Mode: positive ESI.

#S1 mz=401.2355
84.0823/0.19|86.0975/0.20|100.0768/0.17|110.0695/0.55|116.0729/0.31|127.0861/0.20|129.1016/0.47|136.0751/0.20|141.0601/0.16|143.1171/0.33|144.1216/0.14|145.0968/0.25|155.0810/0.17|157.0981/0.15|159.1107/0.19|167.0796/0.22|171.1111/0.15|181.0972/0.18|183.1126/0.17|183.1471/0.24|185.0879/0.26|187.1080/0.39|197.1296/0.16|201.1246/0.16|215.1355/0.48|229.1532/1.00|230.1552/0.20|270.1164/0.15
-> By mass alone: 145.0968 C6H13N2O2+. Elutes at 169 s.

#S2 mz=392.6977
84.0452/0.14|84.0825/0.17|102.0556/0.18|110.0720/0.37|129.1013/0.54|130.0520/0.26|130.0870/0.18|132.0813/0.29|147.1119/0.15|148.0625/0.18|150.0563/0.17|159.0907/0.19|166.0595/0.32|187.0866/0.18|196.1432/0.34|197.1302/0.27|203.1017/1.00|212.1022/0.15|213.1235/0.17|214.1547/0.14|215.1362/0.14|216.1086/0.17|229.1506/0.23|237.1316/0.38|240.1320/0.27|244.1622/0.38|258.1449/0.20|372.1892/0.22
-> By mass alone: 132.0813 C9H10N+, 130.0870 C6H12NO2+, 102.0556 C4H8NO2+. Elutes at 169 s.

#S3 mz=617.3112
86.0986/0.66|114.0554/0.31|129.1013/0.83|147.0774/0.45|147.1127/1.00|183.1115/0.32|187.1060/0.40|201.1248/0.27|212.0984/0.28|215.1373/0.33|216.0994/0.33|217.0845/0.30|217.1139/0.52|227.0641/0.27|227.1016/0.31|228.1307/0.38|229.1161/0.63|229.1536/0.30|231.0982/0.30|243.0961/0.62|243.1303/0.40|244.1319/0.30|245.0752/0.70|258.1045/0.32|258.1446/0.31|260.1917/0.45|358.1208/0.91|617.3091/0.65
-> By mass alone: 147.1127 C6H15N2O2+, 114.0554 C5H8NO2+. Elutes at 169 s.

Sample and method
Organism or sample type: Mus musculus
Acquired on: maXis 4G
Run details: treatment: vehicle; material: duodenum; extract: methanol-water (7:3)
Project: Bile acids gavage experiment
Repository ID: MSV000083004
